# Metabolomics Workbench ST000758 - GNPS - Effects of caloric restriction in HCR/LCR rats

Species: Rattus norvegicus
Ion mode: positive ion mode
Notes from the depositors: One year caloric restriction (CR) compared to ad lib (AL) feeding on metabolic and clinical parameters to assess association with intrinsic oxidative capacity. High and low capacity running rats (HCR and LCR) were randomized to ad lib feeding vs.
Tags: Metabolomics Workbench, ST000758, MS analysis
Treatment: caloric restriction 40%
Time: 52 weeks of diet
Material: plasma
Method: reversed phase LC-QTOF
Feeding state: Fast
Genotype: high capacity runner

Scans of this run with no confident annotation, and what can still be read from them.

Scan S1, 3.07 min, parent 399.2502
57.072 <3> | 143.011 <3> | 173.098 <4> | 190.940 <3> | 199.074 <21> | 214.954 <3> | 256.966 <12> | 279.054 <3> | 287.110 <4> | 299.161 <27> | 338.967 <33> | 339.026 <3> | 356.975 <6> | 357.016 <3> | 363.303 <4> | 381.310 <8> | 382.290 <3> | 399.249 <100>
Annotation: The ion is C18H40O7P+.

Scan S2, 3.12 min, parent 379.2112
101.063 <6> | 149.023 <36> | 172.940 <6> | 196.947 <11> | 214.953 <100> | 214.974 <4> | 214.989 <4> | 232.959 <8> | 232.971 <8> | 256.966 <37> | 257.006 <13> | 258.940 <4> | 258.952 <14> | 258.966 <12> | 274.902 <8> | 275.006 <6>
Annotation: Tentative composition C21H31O6+. This scan alone may not settle the call. Some main peaks are unassigned, so the spectrum may be mixed.

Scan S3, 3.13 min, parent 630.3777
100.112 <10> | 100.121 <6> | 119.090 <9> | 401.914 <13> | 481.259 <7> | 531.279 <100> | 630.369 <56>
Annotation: Low-mass fragments fit 100.112 C6H14N+. Tentative formulas, best first: C39H52NO6+ (66% of fragment height).

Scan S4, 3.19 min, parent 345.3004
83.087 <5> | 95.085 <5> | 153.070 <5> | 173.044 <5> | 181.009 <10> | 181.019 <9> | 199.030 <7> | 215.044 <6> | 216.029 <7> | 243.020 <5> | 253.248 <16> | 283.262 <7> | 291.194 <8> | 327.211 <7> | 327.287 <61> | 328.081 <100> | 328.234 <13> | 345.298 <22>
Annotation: Tentative composition C20H41O4+. This scan alone may not settle the call. Some main peaks are unassigned, so the spectrum may be mixed.

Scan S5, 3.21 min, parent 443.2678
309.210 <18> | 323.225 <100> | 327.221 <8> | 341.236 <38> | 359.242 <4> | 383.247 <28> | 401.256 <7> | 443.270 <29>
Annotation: Neutral losses: C2H4O2 to 383.247. Tentative formulas, best first: C20H45O6P2+ (91% of fragment height).

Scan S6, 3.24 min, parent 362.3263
57.073 <4> | 71.088 <4> | 85.102 <4> | 95.087 <4> | 253.253 <25> C17H33O+ (C3H11NO3 lost) | 271.264 <5> C17H35O2+ (C3H9NO2 lost) | 327.289 <100> C20H39O3+ (H2O + NH3 lost) | 345.299 <54> C20H41O4+ (NH3 lost) | 362.326 <6> C20H44NO4+ precursor
Annotation: Likely the lipid MG 17:0 (C20H40O4, [M+NH4]+). Estimated probability 0.83.

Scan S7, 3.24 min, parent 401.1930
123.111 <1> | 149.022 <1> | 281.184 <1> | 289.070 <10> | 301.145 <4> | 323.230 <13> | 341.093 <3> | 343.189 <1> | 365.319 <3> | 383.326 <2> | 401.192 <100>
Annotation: Tentative composition C21H30NaO6+. This scan alone may not settle the call.

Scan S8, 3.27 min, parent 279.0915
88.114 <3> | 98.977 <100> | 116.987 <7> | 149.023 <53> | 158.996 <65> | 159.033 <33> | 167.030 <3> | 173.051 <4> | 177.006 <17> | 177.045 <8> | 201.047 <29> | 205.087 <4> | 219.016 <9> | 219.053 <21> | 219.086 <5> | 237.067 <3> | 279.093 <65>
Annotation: Likely metal adduct ion. Estimated probability 0.56.
